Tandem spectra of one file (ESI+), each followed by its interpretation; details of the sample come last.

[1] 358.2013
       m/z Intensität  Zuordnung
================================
  340.3171       23.4
  161.1462       12.1
  149.1358       17.4
  133.1011       14.6  C10H13+
  125.0963       10.6  C8H13O+
  102.0891        9.6
  101.0613        3.2
   97.1054       14.1
   95.0857       12.4   C7H11+
   83.0856       17.3   C6H11+
   81.0718       18.5
   80.0509      100.0   C5H6N+
   79.0557        8.5    C6H7+
   57.0745        4.8
   46.0737        6.5
   46.0671        9.7
Identity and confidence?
Tentative composition C21H28NO4+. A better scan would help confirm this. Eluted at 550 s.

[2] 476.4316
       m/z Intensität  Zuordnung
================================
  441.3942      100.0 C27H53O4+ loss of H2O + NH3
  423.3824       11.8 C27H51O3+ loss of 2 H2O + NH3
  367.3510        3.3
  349.3497       12.4 C24H45O+
  331.3330        6.6
  149.1342        4.5  C11H17+
   97.1024        4.0
   95.0867        3.1
   83.0873        3.2
Best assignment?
Probably MG 24:0;O, C27H54O5, as [M+NH4]+. Eluted at 550 s.

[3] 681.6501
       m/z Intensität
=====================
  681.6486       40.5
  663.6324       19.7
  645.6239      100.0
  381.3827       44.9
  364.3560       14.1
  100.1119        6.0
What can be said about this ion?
Tentative composition C42H85N2O4+. A better scan would help confirm this. Eluted at 551 s.

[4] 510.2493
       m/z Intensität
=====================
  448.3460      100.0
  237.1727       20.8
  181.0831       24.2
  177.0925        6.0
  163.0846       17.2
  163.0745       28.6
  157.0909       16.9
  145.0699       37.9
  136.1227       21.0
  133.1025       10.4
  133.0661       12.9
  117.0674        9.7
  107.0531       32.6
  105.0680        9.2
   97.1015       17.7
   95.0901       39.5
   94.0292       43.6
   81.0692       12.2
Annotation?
Ion formula C29H36NO7+; adduct and structure open. Another ion of the same compound would help confirm this. Eluted at 552 s.

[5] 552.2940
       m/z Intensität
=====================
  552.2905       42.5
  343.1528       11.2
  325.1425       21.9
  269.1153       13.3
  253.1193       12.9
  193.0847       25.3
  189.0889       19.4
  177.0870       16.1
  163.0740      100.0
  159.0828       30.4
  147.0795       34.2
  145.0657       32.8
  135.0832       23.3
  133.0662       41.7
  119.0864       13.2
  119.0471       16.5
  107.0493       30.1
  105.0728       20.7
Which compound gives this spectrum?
Small ions: 119.0864 C9H11+. No confident formula. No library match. Eluted at 552 s.

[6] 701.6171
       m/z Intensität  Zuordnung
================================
  701.6149       31.7 precursor
  683.6053       32.3 C44H79N2O3+ loss of H2O
  666.6083       28.7
  665.5944      100.0 C44H77N2O2+ loss of 2 H2O
  402.3568        3.7
  401.3513       79.6 C26H45N2O+
  385.3271        4.3
  384.3247       65.7 C26H42NO+
  367.3011        8.8 C26H39O+
  355.2990       16.6
  145.1015        3.2
  131.0864        6.3  C10H11+
  117.0706        4.7    C9H9+
  105.0706        5.9    C8H9+
Which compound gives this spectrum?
[M+H]+ of C44H80N2O4; a weak lead is CCCCCCC(O)CCCCCCCCCCC(=O)NCc1cccc(CNC(=O)CCCCCCCCCCC(O)CCCCCC)c1 or something close to it. Class: Fatty Acyls. Eluted at 552 s.
Possible structures for C44H80N2O4 [M+H]+ (probability): CCCCCCC(O)CCCCCCCCCCC(=O)NCc1cccc(CNC(=O)CCCCCCCCCCC(O)CCCCCC)c1 (0.55) | CCCCCCC(O)CCCCCCCCCCC(=O)NCc1ccc(CNC(=O)CCCCCCCCCCC(O)CCCCCC)cc1 (0.05) | other (0.40)

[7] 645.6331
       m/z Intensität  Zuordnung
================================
  645.6290      100.0 precursor
  627.6110        2.0
  381.3839       54.6 C24H49N2O+
  364.3596       12.8 C24H46NO+
  100.1137        8.2  C6H14N+
Best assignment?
Likely N-[6-[[(Z)-octadec-9-enoyl]amino]hexyl]octadec-9-enamide, CCCCCCCCC=CCCCCCCCC(=O)NCCCCCCNC(=O)CCCCCCCC=CCCCCCCCC or a close isomer (C42H80N2O2, [M+H]+). Eluted at 554 s.
Possible structures for C42H80N2O2 [M+H]+ (probability): N-[6-[[(Z)-octadec-9-enoyl]amino]hexyl]octadec-9-enamide, CCCCCCCCC=CCCCCCCCC(=O)NCCCCCCNC(=O)CCCCCCCC=CCCCCCCCC (0.73) | other (0.27)

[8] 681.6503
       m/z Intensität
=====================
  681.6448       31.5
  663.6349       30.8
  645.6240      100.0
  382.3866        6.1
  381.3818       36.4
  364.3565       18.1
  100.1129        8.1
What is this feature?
Tentative composition C42H85N2O4+. Another ion of the same compound would help confirm this. Eluted at 555 s.

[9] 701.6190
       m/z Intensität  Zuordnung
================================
  701.6151       31.6 precursor
  683.6048       30.0 C44H79N2O3+ loss of H2O
  666.6078        4.0
  665.5939      100.0 C44H77N2O2+ loss of 2 H2O
  401.3511       73.9
  384.3246       72.7
  367.2998        8.4 C26H39O+
  355.2996       16.7 C25H39O+
  145.1018        3.2
  131.0862        6.4  C10H11+
  117.0707        4.7    C9H9+
  105.0708        5.9    C8H9+
What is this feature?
[M+H]+ of C44H80N2O4; a weak lead is CCCCCCC(O)CCCCCCCCCCC(=O)NCc1cccc(CNC(=O)CCCCCCCCCCC(O)CCCCCC)c1 or something close to it. Class: Fatty Acyls. Eluted at 556 s.
Possible structures for C44H80N2O4 [M+H]+ (probability): CCCCCCC(O)CCCCCCCCCCC(=O)NCc1cccc(CNC(=O)CCCCCCCCCCC(O)CCCCCC)c1 (0.55) | CCCCCCC(O)CCCCCCCCCCC(=O)NCc1ccc(CNC(=O)CCCCCCCCCCC(O)CCCCCC)cc1 (0.05) | other (0.40)

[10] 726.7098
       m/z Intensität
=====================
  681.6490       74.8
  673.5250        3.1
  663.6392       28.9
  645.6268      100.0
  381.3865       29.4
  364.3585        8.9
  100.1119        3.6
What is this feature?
Mass differences fit C2H7N to 681.6490. Ranked ion formulas (unconfirmed): C49H92NO2+ (score 0.73, explains 76%). Under C49H92NO2+: fragment formulas: 663.6392 C47H83O+, 364.3585 C24H46NO+. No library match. Eluted at 556 s.

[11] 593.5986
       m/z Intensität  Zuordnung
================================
  593.6007        3.4 precursor
  310.3101       66.1 C20H40NO+
  293.2846       33.4 C20H37O+
  285.2968       12.4
  284.2949      100.0 C18H38NO+
  275.2748       25.2  C20H35+
  163.1495        4.3  C12H19+
  149.1337        5.7  C11H17+
  135.1182        7.0  C10H15+
  121.1027        4.4   C9H13+
  114.0926        3.6
  111.1176        4.7   C8H15+
  109.1022        4.7   C8H13+
   97.1026        7.9   C7H13+
   95.0871        5.7   C7H11+
   83.0872        6.7
   81.0714        4.0    C6H9+
   69.0721        3.8
What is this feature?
Tentative composition C38H77N2O2+. Eluted at 558 s.

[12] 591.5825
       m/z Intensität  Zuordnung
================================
  411.3644       20.6
  310.3121      100.0 C20H40NO+
  307.2767        8.8 C19H35N2O+
  306.2767        8.0
  293.2801       16.4
  282.2785       87.1 C18H36NO+
  275.2767       13.3
  265.2522       14.9 C18H33O+
  247.2407        8.3
  170.1540        4.7 C10H20NO+
  149.1319        5.9  C11H17+
  135.1183        6.3  C10H15+
  121.1020        7.3   C9H13+
  107.0894        4.4
   97.1027        8.6   C7H13+
   95.0856        5.2   C7H11+
   83.0866        5.6   C6H11+
   71.0885        4.8
What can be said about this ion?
Tentative composition C38H75N2O2+. Eluted at 559 s.

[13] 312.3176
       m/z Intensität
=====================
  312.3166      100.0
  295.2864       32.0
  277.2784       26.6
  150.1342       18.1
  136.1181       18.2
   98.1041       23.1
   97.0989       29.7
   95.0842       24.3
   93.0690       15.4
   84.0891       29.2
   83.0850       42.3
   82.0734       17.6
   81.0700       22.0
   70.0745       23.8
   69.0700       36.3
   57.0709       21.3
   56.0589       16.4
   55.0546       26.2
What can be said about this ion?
Small ions: 83.0850 C6H11+, 81.0700 C6H9+, 69.0700 C5H9+, 57.0709 C4H9+, 55.0546 C4H7+. No confident formula. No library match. Eluted at 560 s.

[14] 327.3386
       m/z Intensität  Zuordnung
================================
  310.3047      100.0
  293.2810       38.0
  275.2637       25.0
  135.1165       23.5  C10H15+
  125.0944       21.3
  121.1005       22.2   C9H13+
  111.1165       13.7   C8H15+
  109.1007       13.6   C8H13+
  100.0768       15.1 C5H10NO+
   97.1005       30.4   C7H13+
   97.0654       15.2   C6H9O+
   95.0848       23.2   C7H11+
   93.0699       19.5    C7H9+
   83.0859       31.3   C6H11+
   81.0698       23.2    C6H9+
   69.0713       39.0    C5H9+
   57.0712       14.4    C4H9+
   55.0567       22.3
Which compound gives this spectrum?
Ion C20H43N2O+, likely [M+H]+ of C20H42N2O; structure open. Eluted at 561 s.

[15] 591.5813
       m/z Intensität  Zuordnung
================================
  310.3099      100.0 C20H40NO+
  293.2867       16.3 C20H37O+
  284.2947       96.8 C18H38NO+
  282.2803       78.9 C18H36NO+
  275.2765        6.2
  265.2546       10.9 C18H33O+
  247.2437       11.1  C18H31+
  149.1338        5.1  C11H17+
  137.1351        3.3
  135.1177        6.8  C10H15+
  121.1046        5.3
  111.1175        5.0   C8H15+
  111.0819        3.3
   97.1023        6.9   C7H13+
   97.0664        3.6
   95.0858        3.7
   83.0870        6.2   C6H11+
   69.0721        3.5
What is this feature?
Tentative composition C38H75N2O2+. Eluted at 561 s.

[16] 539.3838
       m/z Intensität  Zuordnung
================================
  522.3593      100.0 C33H48NO4+ loss of NH3
  522.3322       13.2
  504.3492       47.2 C33H46NO3+ loss of H2O + NH3
  490.3327        5.5 C32H44NO3+ loss of CH7NO
  460.3662        3.5
  460.3513       24.6
  446.3347        7.0
  322.2583        7.4
  284.2942       49.7 C18H38NO+
  256.2606       17.1
  254.1598        3.9
  181.1009        4.4  C14H13+
  175.1452        3.3
  171.0994        3.2
  133.1109        3.8
   94.0289       18.7  C5H4NO+
   81.0687        4.4    C6H9+
   80.0505        3.7
Annotation?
Tentative composition C33H51N2O4+. Eluted at 561 s.

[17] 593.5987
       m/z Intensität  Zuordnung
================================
  593.5948        3.2 precursor
  310.3100       65.3 C20H40NO+
  293.2844       33.9 C20H37O+
  284.2944      100.0 C18H38NO+
  275.2740       26.6  C20H35+
  163.1490        3.9
  149.1333        5.4  C11H17+
  135.1173        6.1  C10H15+
  121.1020        4.5   C9H13+
  114.0923        3.5
  111.1174        4.5   C8H15+
  109.1022        4.7   C8H13+
   97.1026        6.9   C7H13+
   95.0864        4.9   C7H11+
   83.0869        6.0   C6H11+
   81.0715        3.9
   69.0719        3.7
What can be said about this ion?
Tentative composition C38H77N2O2+. Eluted at 561 s.

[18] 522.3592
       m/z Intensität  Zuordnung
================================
  522.3568      100.0 precursor
  504.3445       24.4 C33H46NO3+ loss of H2O
  478.3733        4.6 C32H48NO2+ loss of CO2
  460.3564       58.2 C32H46NO+ loss of CH2O3
  448.3180        5.9 C30H42NO2+ loss of C3H6O2
  350.2495        5.0 C24H32NO+
  306.2124        4.1
  294.1873        3.8 C20H24NO+
  280.1712        8.4 C19H22NO+
  268.1712       20.4 C18H22NO+
  173.1326        3.9  C13H17+
  163.1486        3.7  C12H19+
  161.1329        4.9  C12H17+
  157.0856        7.6 C8H13O3+
  146.0611        3.8  C9H8NO+
  111.0822        4.5
   94.0300       22.5  C5H4NO+
   93.0725        4.0
Which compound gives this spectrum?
Tentative composition C33H48NO4+. Eluted at 563 s.

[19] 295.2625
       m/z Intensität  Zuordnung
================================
  245.2225       35.4
  161.1226       19.1
  123.1260       16.7
  123.1171       25.1   C9H15+
  119.0855       54.8   C9H11+
  109.1004       10.5   C8H13+
  107.0886       10.4
   97.1014        9.9   C7H13+
   95.0857      100.0   C7H11+
   93.0670       21.8
   91.0530       52.4    C7H7+
   83.0835       73.2
   81.0696       47.5    C6H9+
   79.0539       53.6    C6H7+
   77.0385       22.0    C6H5+
   69.0710       25.0    C5H9+
   67.0577       41.1
   55.0572       27.9
Best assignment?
Ion C19H35O2+, likely [M+H]+ of C19H34O2; structure open. Eluted at 564 s.

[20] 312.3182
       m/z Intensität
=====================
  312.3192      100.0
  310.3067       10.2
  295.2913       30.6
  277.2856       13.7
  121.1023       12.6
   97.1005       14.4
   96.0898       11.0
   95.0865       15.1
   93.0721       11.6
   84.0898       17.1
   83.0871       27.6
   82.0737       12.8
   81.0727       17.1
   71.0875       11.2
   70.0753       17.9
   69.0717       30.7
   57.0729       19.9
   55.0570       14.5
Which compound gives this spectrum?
Mass differences fit NH3 to 295.2913. Small ions: 97.1005 C7H13+, 95.0865 C7H11+, 83.0871 C6H11+. No confident formula. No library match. Eluted at 564 s.

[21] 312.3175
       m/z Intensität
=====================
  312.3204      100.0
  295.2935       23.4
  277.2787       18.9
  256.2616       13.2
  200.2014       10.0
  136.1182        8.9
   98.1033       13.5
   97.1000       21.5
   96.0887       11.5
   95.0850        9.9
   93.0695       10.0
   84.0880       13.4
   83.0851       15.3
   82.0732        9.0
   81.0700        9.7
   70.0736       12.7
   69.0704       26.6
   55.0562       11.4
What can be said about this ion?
Mass differences fit NH3 to 295.2935. Small ions: 97.1000 C7H13+, 83.0851 C6H11+, 81.0700 C6H9+, 69.0704 C5H9+. No confident formula. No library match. Eluted at 564 s.

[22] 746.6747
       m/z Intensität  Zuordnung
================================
  729.4775        6.8
  711.4981        6.8
  702.6211        3.8
  701.6521        4.8 C45H85N2O3+ loss of CH3NO
  701.6118       49.2
  683.6161        4.7 C44H79N2O3+ loss of C2H9NO
  683.5963       12.7
  665.5969      100.0 C44H77N2O2+ loss of C2H11NO2
  437.3882       10.6
  437.3549        8.0
  437.1948        3.0
  419.3981        3.3
  401.3567       36.8 C26H45N2O+
  384.3262       28.2
  384.3049        3.5
  367.3110        4.2 C25H39N2+
  355.3039        4.8
What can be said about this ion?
Tentative composition C46H88N3O4+. Another ion of the same compound would help confirm this. Eluted at 564 s.

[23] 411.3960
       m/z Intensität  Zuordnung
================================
  411.3988        4.6 precursor
  312.3360       22.1
  253.1893        7.3
  231.2099        6.9
  191.1756        4.7 C9H23N2O2+
  147.1189        6.9
  135.1163        5.3  C10H15+
  133.1028        5.3  C10H13+
  123.1163        5.7   C9H15+
  121.1030        5.6
  111.0834       10.8
  109.1047        8.9
  102.0916      100.0 C5H12NO+
   97.1037        9.5
   95.0883       12.2
   81.0689        7.2    C6H9+
   71.0864        9.6   C5H11+
   60.0447        8.4  C2H6NO+
Annotation?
Ion formula C25H51N2O2+; adduct and structure open. A better scan would help confirm this. Eluted at 566 s.

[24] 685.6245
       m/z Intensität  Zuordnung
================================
  685.6303       12.9 precursor
  667.6108      100.0 C44H79N2O2+ loss of H2O
  667.5709        8.5
  667.4608        3.8
  649.5903        3.9
  493.3803        3.4
  403.3690       15.6 C26H47N2O+
  401.3517       19.7 C26H45N2O+
  386.3429       42.5 C26H44NO+
  384.3245       23.6 C26H42NO+
  355.3043        4.5
  310.3065        6.2
  105.0682        3.4
Annotation?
Ion C44H81N2O3+, likely [M+H]+ of C44H80N2O3; structure open. Class: Fatty Acyls. Eluted at 568 s.
Possible structures for C44H80N2O3 [M+H]+ (probability): CCCCCCCCCCCCCCCCCC(=O)NCc1cccc(CNC(=O)CCCCCCCCCCC(O)CCCCCC)c1 (0.23) | CCCCCCCCCCCCCCCCCC(=O)NCc1cccc(CNC(=O)CCCCCCCCCCCCCCCCCO)c1 (in silico) (0.03) | other (0.74)

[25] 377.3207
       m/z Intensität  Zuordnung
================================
  377.3182      100.0 precursor
  293.2256       25.1 C22H29+ loss of C6H12
  253.1932       13.0
  252.1838       25.2
  251.1757       25.7
  237.1615       17.9
  225.1584       12.2
  223.1478       10.4  C17H19+
  211.1451       10.2
  183.1146       18.8
  157.1017       19.4  C12H13+
  155.0844       15.9  C12H11+
  143.0850       19.9  C11H11+
  109.1016       12.5   C8H13+
   83.0853       21.8   C6H11+
   81.0705       23.7    C6H9+
   69.0711       78.0    C5H9+
   57.0712        9.6    C4H9+
Annotation?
Ion C28H41+, likely [M+H-2H2O]+ of C28H44O2; structure open. Class: Steroids and steroid derivatives. Eluted at 569 s.
Possible structures for C28H44O2 [M+H-2H2O]+ (probability): 5,6-Epoxyergosterol, CC(C)C(C)C=CC(C)C1CCC2C3=CC4OC45CC(O)CCC5(C)C3CCC21C (0.11) | CC(C)C(C)C=CC(C)C1CCC2C3=CCC4(O)CC(O)CCC4(C)C3=CCC21C (in silico) (0.04) | CC(C)C(C)C=CC(C)C1CCC2C3=CC(O)C4=CC(O)CCC4(C)C3CCC21C (in silico) (0.04) | other (0.81)

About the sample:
Source given for the study: unidentified soil organisms
Mass spectrometer: TripleTOF 5600
Study design: Untargeted metabolomics of soil samples was used to study how soil metabolites change under different nitrogen deposition conditions.
Method: positive mode, TripleTOF 5600
Material: soil
Study: Nitrogen deposition soil samples
